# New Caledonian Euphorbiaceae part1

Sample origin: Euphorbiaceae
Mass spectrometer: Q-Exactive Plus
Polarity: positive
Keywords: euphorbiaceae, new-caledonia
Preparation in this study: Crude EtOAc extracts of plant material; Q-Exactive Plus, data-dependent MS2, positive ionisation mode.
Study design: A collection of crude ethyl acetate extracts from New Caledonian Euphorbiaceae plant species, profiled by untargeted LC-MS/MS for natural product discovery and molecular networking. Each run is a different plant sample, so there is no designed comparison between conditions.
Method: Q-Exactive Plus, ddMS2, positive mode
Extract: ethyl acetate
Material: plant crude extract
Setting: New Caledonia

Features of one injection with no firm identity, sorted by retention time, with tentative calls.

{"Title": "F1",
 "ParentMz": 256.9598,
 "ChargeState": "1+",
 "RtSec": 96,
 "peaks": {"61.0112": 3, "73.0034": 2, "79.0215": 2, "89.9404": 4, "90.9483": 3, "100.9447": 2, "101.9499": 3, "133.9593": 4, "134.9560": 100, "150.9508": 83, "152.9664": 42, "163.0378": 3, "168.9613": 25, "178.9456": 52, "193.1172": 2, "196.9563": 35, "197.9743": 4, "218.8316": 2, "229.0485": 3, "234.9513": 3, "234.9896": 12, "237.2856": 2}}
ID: Likely inorganic or metal-containing ion.

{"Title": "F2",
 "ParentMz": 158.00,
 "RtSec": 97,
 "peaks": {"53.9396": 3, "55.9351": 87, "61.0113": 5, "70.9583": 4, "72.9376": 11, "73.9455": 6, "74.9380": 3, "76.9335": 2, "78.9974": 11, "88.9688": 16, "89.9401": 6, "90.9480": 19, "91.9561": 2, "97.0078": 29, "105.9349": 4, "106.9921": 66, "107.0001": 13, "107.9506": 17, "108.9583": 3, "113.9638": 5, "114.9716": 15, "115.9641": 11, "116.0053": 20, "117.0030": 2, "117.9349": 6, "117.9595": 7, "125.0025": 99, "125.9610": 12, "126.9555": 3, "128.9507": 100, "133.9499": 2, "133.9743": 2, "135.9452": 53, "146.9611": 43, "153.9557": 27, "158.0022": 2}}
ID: Likely inorganic or metal-containing ion.

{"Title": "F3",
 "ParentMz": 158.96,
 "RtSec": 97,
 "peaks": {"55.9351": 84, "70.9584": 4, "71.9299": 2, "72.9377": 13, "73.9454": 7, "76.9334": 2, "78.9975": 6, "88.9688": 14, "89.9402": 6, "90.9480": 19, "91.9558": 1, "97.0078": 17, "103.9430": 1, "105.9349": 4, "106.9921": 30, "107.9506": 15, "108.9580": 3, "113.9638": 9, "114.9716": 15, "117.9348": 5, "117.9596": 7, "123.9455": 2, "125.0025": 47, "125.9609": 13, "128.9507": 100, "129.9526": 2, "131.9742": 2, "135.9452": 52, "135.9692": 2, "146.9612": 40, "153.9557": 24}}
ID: Likely inorganic or metal-containing ion.

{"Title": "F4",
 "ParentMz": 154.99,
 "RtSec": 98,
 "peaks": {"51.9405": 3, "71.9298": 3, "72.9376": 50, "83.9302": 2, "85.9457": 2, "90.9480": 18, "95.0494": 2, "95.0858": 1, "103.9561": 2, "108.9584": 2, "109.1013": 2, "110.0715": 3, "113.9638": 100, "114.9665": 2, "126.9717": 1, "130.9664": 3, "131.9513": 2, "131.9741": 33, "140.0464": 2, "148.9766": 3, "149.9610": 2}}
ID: Likely inorganic or metal-containing ion.

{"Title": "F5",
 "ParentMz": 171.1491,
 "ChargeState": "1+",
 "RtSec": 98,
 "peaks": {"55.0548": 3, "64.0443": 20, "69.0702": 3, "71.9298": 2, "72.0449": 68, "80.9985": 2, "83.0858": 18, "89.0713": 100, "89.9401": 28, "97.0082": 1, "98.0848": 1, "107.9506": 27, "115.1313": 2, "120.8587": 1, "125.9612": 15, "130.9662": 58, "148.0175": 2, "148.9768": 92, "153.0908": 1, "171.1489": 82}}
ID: Small ions: 89.0713 C3H9N2O+, 83.0858 C6H11+, 72.0449 C3H6NO+.

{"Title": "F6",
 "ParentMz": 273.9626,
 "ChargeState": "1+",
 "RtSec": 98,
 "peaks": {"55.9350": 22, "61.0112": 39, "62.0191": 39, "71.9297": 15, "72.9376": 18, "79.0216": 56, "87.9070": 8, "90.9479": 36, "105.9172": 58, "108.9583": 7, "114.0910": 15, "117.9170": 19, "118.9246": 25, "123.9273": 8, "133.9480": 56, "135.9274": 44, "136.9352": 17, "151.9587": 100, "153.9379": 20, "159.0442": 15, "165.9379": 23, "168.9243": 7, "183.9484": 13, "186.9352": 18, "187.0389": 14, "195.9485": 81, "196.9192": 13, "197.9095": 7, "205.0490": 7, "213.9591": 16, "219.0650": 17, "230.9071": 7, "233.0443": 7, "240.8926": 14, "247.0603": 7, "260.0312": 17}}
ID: Likely inorganic or metal-containing ion.

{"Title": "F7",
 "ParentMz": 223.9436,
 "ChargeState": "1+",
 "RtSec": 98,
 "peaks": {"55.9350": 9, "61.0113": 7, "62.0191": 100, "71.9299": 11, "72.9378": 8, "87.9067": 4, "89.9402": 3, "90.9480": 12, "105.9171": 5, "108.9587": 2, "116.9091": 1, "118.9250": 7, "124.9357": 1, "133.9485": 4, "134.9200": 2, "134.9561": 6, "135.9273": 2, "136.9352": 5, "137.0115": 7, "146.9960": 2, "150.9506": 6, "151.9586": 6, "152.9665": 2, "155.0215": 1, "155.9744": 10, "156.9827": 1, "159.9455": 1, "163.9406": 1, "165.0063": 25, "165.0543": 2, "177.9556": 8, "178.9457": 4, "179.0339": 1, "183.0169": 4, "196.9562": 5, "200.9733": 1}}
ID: Likely inorganic or metal-containing ion.

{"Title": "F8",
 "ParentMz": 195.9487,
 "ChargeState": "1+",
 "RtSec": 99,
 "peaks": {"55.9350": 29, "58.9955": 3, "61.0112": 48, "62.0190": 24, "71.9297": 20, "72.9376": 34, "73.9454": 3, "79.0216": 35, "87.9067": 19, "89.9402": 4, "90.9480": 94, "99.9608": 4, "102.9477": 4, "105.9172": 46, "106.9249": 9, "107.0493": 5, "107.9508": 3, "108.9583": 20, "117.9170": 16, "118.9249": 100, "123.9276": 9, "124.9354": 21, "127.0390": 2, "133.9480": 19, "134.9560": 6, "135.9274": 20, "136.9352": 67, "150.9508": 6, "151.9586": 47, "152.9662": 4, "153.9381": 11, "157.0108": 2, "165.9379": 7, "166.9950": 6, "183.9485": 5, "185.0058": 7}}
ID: Likely inorganic or metal-containing ion.

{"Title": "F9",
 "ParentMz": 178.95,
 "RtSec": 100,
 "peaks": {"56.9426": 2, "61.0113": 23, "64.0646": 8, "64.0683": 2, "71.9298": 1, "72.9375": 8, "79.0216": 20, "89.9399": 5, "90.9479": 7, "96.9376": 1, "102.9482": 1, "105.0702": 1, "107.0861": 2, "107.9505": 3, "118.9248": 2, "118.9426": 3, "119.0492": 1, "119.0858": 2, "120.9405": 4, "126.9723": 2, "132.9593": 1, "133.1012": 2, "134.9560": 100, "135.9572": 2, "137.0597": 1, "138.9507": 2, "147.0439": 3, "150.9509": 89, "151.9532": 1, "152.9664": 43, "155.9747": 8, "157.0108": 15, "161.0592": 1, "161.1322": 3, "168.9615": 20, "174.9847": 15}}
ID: Likely inorganic or metal-containing ion.

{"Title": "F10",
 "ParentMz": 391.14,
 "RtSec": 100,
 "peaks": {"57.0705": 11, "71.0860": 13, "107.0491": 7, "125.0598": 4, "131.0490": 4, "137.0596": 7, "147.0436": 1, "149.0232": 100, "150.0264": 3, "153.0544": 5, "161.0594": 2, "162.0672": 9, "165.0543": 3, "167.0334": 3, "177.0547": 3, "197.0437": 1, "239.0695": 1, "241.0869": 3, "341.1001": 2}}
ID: Small ions: 107.0491 C7H7O+, 71.0860 C5H11+.

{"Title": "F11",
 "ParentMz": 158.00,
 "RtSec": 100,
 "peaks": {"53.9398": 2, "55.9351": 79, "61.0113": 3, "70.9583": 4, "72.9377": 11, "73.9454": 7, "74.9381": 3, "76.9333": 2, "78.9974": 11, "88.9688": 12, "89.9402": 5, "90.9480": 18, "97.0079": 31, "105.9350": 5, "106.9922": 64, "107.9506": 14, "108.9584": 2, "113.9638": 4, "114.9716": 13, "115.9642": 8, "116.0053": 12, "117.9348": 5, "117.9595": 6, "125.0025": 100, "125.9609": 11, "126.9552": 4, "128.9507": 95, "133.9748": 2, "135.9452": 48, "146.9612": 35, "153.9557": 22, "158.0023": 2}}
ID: Likely inorganic or metal-containing ion.

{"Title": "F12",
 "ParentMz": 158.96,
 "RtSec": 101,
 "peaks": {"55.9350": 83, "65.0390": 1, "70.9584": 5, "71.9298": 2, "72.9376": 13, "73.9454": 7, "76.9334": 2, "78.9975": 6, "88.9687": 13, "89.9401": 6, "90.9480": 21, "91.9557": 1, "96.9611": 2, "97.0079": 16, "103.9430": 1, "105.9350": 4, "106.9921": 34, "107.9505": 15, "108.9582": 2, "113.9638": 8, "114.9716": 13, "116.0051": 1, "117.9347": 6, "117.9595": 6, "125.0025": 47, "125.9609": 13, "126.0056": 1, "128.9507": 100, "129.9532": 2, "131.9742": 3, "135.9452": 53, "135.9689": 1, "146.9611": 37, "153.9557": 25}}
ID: Likely inorganic or metal-containing ion.

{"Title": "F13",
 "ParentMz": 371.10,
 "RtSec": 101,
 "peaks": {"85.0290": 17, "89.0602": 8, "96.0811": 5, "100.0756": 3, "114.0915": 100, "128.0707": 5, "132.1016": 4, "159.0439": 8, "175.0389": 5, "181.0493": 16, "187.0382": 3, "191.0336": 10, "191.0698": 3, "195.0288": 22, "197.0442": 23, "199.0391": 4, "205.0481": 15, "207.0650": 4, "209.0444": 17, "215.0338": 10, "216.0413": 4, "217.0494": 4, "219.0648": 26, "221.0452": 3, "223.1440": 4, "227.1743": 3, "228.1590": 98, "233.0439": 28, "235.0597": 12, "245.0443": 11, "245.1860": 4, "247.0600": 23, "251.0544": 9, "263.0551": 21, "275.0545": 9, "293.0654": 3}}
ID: Small ions: 114.0915 C6H12NO+, 89.0602 C4H9O2+.

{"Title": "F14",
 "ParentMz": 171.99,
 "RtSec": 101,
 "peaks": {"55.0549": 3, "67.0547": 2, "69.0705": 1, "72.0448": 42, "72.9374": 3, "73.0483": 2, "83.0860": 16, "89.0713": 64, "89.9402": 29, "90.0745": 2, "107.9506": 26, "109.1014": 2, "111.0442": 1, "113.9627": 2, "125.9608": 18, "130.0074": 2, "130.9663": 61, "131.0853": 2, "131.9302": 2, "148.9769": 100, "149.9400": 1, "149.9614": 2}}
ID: Likely inorganic or metal-containing ion.

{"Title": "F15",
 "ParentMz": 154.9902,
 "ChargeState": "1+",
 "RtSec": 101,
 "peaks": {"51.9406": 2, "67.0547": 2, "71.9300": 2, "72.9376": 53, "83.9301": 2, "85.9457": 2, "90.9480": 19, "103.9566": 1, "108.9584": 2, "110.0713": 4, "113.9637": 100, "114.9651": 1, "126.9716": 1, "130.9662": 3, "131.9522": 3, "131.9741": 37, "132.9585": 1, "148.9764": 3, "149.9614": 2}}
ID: Likely inorganic or metal-containing ion.

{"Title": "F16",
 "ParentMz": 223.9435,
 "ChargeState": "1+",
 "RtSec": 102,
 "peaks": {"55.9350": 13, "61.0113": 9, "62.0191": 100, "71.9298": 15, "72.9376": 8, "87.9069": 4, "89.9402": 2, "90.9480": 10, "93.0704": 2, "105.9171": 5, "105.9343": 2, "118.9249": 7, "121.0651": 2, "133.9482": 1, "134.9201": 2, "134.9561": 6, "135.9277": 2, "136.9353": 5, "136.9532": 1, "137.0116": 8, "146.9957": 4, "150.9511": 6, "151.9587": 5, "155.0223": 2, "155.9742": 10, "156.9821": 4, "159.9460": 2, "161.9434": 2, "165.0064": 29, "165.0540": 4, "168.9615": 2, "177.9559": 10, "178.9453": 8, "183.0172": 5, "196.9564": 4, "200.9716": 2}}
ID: Likely inorganic or metal-containing ion.
